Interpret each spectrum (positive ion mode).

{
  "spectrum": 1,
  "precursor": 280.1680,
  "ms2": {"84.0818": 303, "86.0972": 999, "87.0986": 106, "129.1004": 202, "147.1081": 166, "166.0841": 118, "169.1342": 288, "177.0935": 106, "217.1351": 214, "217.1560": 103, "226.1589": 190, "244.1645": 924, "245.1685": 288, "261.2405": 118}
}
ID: Tentative composition C11H26N3O3S+. Another ion of the same compound would help confirm this. Retention 0.9 min.
Annotated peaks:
- 86.0972 = C5H12N+
- 169.1342 = C9H17N2O+
- 177.0935 = C8H17O2S+
- 217.1351 = C10H21N2OS+ loss of CH5NO2
- 244.1645 = C11H22N3O3+ loss of H4S

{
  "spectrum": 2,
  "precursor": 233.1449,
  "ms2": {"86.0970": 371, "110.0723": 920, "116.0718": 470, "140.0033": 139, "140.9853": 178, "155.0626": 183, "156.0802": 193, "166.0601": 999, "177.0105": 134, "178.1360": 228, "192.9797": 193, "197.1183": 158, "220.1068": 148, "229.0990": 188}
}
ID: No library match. Formula: undetermined. Low-mass fragments fit 86.0970 C5H12N+. Commonly read as 86.0970 (leucine or isoleucine immonium), though other structures fit. Retention 0.9 min.

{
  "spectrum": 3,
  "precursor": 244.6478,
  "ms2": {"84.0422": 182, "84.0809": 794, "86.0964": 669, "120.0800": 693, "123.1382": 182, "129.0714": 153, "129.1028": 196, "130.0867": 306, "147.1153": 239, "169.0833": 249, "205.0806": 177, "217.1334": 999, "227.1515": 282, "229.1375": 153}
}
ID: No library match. Formula: undetermined. Retention 0.9 min.

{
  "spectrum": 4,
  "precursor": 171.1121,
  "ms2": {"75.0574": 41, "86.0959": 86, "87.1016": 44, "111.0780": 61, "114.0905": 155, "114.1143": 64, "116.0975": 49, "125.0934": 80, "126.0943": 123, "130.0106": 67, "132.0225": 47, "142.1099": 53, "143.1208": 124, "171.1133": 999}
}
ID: Ion C8H15N2O2+, likely [M+H]+ of C8H14N2O2; structure open. Retention 0.9 min.

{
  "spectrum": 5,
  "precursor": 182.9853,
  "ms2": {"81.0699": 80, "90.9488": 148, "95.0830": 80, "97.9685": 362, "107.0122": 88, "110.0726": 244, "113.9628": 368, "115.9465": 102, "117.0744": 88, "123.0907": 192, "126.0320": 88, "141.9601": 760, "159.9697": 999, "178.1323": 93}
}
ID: Reads as inorganic or metal-containing ion. This scan alone may not settle the call. Retention 1.0 min.

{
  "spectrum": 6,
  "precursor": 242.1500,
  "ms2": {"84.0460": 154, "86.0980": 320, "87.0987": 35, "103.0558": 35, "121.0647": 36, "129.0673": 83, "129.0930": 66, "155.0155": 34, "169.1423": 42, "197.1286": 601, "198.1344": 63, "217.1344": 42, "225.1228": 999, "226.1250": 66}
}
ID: Ion C11H20N3O3+, likely [M+H]+ of C11H19N3O3; structure open. This scan alone may not settle the call. Retention 1.0 min.
Annotated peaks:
- 197.1286 = C10H17N2O2+ loss of CH3NO
- 225.1228 = C11H17N2O3+ loss of NH3

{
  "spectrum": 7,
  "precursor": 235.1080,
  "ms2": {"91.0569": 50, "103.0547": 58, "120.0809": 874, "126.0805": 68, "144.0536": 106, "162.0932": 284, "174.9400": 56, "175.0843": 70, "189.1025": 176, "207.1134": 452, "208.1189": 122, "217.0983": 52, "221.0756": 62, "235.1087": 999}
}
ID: Ion formula C12H15N2O3+; adduct and structure open. Likely class: Carboxylic acids and derivatives. This scan alone may not settle the call. Retention 1.0 min.
Annotated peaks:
- 103.0547 = C8H7+
- 120.0809 = C8H10N+
- 189.1025 = C11H13N2O+ loss of CH2O2
- 207.1134 = C11H15N2O2+ loss of CO
- 235.1087 = C12H15N2O3+ (precursor)
Chance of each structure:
- CYCLO(-PHE-SER), O=C1NC(Cc2ccccc2)C(=O)NC1CO as [M+H]+, p=0.30
- Ser-phe, NC(CO)C(=O)NC(Cc1ccccc1)C(=O)O as [M+H-H2O]+, p=0.07
- H-Phe-Ser-OH, NC(Cc1ccccc1)C(=O)NC(CO)C(=O)O as [M+H-H2O]+, p=0.06
- other, p=0.57

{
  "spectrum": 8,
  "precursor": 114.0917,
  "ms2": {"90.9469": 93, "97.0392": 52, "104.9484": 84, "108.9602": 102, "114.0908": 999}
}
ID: Tentative composition C6H12NO+. Retention 1.0 min.

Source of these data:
Source given for the study: Homo sapiens
MS platform: maXis
Strain: Clostridium sp. 7 2 43FAA
Method: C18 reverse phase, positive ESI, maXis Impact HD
Extract: SPE, 100% methanol elution
Setting: anaerobic
Material: culture supernatant
Medium: tryptic soy broth
Dataset: HMP cultures full set
Keywords: bacteria, cultures, gut
